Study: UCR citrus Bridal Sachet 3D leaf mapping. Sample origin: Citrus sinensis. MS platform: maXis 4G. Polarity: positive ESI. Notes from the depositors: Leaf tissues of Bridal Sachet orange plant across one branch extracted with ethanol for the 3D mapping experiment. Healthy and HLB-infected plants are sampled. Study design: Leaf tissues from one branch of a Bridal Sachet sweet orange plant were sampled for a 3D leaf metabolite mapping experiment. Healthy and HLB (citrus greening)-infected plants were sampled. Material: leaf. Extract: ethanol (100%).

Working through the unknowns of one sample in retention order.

spec = Spectrum(SpectrumId="F1", SelectedIonMz=387.0921, RtSeconds=90, peaks={177.0542: (999, "C10H9O3+"), 145.0282: (181, "C9H5O2+"), 178.0572: 146})
Interpretation: [M+H]+ of C16H18O11; best candidate, uncertain: O-Feruloylgalactaric acid, COc1cc(C=CC(=O)OC(C(=O)O)C(O)C(O)C(O)C(=O)O)ccc1O. (p = 0.50).
Ranked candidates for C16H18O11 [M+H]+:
O-Feruloylgalactaric acid, COc1cc(C=CC(=O)OC(C(=O)O)C(O)C(O)C(O)C(=O)O)ccc1O: 50%
not listed: 50%

spec = Spectrum(SpectrumId="F2", SelectedIonMz=409.0737, RtSeconds=91, peaks={409.0757: (999, "C16H18NaO11+ (precursor)"), 233.0235: 495, 177.0538: (433, "C10H9O3+"), 199.0345: (293, "C10H8NaO3+"), 163.0469: 128, 146.0298: 105, 145.0267: 99, 90.9487: 78, 287.0382: 73, 322.9611: 71, 163.0696: 66, 200.9857: (66, "C3H5O10+"), 254.9937: 57, 164.0789: 53})
Interpretation: [M+Na]+ of C16H18O11; best candidate, uncertain: O-Feruloylgalactaric acid, COc1cc(C=CC(=O)OC(C(=O)O)C(O)C(O)C(O)C(=O)O)ccc1O. (p = 0.64).
Ranked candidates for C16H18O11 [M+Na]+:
O-Feruloylgalactaric acid, COc1cc(C=CC(=O)OC(C(=O)O)C(O)C(O)C(O)C(=O)O)ccc1O: 64%
not listed: 36%

spec = Spectrum(SpectrumId="F3", SelectedIonMz=409.0728, RtSeconds=92, peaks={409.0730: (999, "C16H18NaO11+ (precursor)"), 177.0551: (661, "C10H9O3+ feruloyl acylium"), 233.0261: 578, 145.0285: (259, "C9H5O2+"), 199.0328: 205, 178.0537: 83, 407.0755: 68, 142.0379: 64, 260.9565: 64, 149.0624: 56, 147.0423: 54, 132.1007: 52, 221.0100: 52, 395.0203: 52})
Interpretation: Likely O-Feruloylgalactaric acid, COc1cc(C=CC(=O)OC(C(=O)O)C(O)C(O)C(O)C(=O)O)ccc1O (C16H18O11, [M+Na]+). Likely class: Organooxygen compounds. (p = 0.81).
Ranked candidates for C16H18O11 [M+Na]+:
O-Feruloylgalactaric acid, COc1cc(C=CC(=O)OC(C(=O)O)C(O)C(O)C(O)C(=O)O)ccc1O: 81%
not listed: 19%

spec = Spectrum(SpectrumId="F4", SelectedIonMz=409.0750, RtSeconds=99, peaks={409.0738: (999, "C16H18NaO11+ (precursor)"), 177.0548: (229, "C10H9O3+ feruloyl acylium"), 233.0261: 182, 199.0355: (151, "C10H8NaO3+"), 407.1657: 41, 178.0565: 35, 259.1106: 35, 260.1204: 30, 200.0438: 26, 406.1561: 21, 215.0116: 20, 386.9872: 18, 117.0274: 16, 179.0556: (15, "C6H11O6+")})
Interpretation: Likely O-Feruloylgalactaric acid, COc1cc(C=CC(=O)OC(C(=O)O)C(O)C(O)C(O)C(=O)O)ccc1O (C16H18O11, [M+Na]+). (p = 0.79).
Ranked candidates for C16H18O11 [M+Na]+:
O-Feruloylgalactaric acid, COc1cc(C=CC(=O)OC(C(=O)O)C(O)C(O)C(O)C(=O)O)ccc1O: 79%
not listed: 21%

spec = Spectrum(SpectrumId="F5", SelectedIonMz=409.0739, RtSeconds=101, peaks={409.0764: (999, "C16H18NaO11+ (precursor)"), 177.0554: (260, "C10H9O3+"), 233.0225: 203, 407.1672: 155, 199.0349: (95, "C10H8NaO3+"), 260.1108: 93, 261.1096: 78, 259.1058: 73, 134.9984: 62, 145.0268: 62, 207.0133: (62, "C6H7O8+"), 267.9711: 62, 339.0467: 59, 251.0171: 57})
Interpretation: Ion formula probably C16H18NaO11+. (p = 0.56).
Ranked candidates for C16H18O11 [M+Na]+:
O-Feruloylgalactaric acid, COc1cc(C=CC(=O)OC(C(=O)O)C(O)C(O)C(O)C(=O)O)ccc1O: 22%
not listed: 78%

spec = Spectrum(SpectrumId="F6", SelectedIonMz=406.1651, RtSeconds=101, peaks={177.0527: (999, "C10H9O3+"), 259.1104: (561, "C19H15O+"), 145.0253: 307, 406.1634: (277, "C24H24NO5+ (precursor)"), 233.0187: 177, 144.0164: 147, 199.0416: 147, 178.0546: 144, 174.0925: 120, 162.0183: 117, 322.9069: 100, 215.0202: 97, 266.9933: 97, 285.0166: 84})
Interpretation: Ion formula probably C24H24NO5+. A better scan would help confirm this. (p = 0.80)

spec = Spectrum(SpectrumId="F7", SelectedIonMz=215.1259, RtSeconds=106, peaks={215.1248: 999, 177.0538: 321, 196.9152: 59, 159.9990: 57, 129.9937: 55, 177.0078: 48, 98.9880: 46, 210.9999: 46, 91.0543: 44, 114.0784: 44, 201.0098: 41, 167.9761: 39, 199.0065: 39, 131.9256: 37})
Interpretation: Ion formula probably C9H20NaO4+. This ion alone may not settle the call.

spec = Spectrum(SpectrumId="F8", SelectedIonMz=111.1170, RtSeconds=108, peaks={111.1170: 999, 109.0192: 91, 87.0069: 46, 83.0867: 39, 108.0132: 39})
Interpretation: Ion formula probably C8H15+.
